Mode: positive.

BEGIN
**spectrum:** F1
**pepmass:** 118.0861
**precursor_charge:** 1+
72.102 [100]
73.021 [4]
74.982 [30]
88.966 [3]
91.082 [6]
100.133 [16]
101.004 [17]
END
Best ion formula, uncertain: C5H12NO2+. Some main peaks are unassigned, so the spectrum may be mixed. Eluted at 6.0 min.

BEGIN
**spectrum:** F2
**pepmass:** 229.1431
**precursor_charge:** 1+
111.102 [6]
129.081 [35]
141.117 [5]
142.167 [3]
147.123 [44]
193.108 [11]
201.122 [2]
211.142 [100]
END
Best ion formula, uncertain: C12H21O4+. This scan alone may not settle the call. Some main peaks are unassigned, so the spectrum may be mixed. Eluted at 6.0 min.

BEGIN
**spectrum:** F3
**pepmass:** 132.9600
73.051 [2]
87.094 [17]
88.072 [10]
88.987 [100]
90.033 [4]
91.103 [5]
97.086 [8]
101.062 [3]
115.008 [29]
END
Reads as inorganic or metal-containing ion. This scan alone may not settle the call. Estimated probability 0.78. Eluted at 6.0 min.

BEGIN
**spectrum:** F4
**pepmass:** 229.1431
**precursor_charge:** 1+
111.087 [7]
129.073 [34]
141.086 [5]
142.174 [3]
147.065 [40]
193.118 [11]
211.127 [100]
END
Best ion formula, uncertain: C12H21O4+. This scan alone may not settle the call. Some main peaks are unassigned, so the spectrum may be mixed. Eluted at 6.0 min.

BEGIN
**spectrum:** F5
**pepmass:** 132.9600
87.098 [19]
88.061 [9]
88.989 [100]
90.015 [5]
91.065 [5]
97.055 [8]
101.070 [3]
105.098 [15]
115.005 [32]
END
Reads as inorganic or metal-containing ion. This scan alone may not settle the call. Estimated probability 0.78. Eluted at 6.0 min.

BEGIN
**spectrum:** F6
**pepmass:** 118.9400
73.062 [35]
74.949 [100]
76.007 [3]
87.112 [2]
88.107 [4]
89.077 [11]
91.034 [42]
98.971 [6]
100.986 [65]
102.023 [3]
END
Reads as inorganic or metal-containing ion. This scan alone may not settle the call. Estimated probability 0.78. Eluted at 6.0 min.

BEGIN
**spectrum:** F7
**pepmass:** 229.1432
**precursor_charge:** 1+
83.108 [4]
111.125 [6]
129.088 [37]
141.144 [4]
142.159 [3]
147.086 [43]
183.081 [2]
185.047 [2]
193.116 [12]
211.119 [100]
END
Best ion formula, uncertain: C12H21O4+. This scan alone may not settle the call. Some main peaks are unassigned, so the spectrum may be mixed. Eluted at 6.0 min.

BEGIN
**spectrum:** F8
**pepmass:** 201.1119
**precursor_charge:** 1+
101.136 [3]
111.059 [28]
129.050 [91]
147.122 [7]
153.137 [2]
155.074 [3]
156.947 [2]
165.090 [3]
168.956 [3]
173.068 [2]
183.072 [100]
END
Best ion formula, uncertain: C10H17O4+. This scan alone may not settle the call. Some main peaks are unassigned, so the spectrum may be mixed. Eluted at 6.0 min.

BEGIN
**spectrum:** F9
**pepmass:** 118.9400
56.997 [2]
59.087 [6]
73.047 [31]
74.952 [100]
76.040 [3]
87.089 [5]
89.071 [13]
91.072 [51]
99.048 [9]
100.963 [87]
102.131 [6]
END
Reads as inorganic or metal-containing ion. This scan alone may not settle the call. Estimated probability 0.78. Eluted at 6.0 min.

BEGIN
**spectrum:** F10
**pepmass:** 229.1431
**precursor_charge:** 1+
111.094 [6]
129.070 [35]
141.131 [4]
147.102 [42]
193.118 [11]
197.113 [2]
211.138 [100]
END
Best ion formula, uncertain: C12H21O4+. This scan alone may not settle the call. Some main peaks are unassigned, so the spectrum may be mixed. Eluted at 6.0 min.

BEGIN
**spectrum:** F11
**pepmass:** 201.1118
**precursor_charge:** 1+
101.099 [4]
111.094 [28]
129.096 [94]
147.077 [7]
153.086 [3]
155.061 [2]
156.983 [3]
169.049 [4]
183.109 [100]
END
Best ion formula, uncertain: C10H17O4+. This scan alone may not settle the call. Some main peaks are unassigned, so the spectrum may be mixed. Eluted at 6.1 min.

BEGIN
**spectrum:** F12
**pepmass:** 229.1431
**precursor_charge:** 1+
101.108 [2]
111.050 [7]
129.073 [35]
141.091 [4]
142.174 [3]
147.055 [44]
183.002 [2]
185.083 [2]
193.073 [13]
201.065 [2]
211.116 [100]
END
Ion formula C12H21O4+; adduct and structure open. This scan alone may not settle the call. Some main peaks are unassigned, so the spectrum may be mixed. Eluted at 6.1 min.

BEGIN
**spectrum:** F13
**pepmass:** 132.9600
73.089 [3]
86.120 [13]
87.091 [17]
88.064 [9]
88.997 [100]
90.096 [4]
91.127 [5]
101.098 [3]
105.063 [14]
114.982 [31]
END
Reads as inorganic or metal-containing ion. This scan alone may not settle the call. Estimated probability 0.78. Eluted at 6.1 min.

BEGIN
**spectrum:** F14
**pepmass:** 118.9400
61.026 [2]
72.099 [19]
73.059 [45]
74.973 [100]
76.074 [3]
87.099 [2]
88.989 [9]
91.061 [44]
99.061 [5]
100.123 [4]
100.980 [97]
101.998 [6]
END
Reads as inorganic or metal-containing ion. Estimated probability 0.80. Eluted at 6.1 min.

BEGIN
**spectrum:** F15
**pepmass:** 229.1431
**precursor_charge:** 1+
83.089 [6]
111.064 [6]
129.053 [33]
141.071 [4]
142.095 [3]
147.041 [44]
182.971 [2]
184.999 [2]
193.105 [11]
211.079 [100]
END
Best ion formula, uncertain: C12H21O4+. This scan alone may not settle the call. Some main peaks are unassigned, so the spectrum may be mixed. Eluted at 6.1 min.

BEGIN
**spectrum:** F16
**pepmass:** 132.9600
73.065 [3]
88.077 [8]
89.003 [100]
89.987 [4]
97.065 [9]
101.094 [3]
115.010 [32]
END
Reads as inorganic or metal-containing ion. This scan alone may not settle the call. Estimated probability 0.78. Eluted at 6.1 min.

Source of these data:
Sample origin: Homo sapiens
MS platform: LTQ Orbitrap Velos (Thermo Scientific)
Material: maternal plasma
Title: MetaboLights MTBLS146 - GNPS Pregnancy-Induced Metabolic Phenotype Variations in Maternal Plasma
Tags: Homo sapiens
Repository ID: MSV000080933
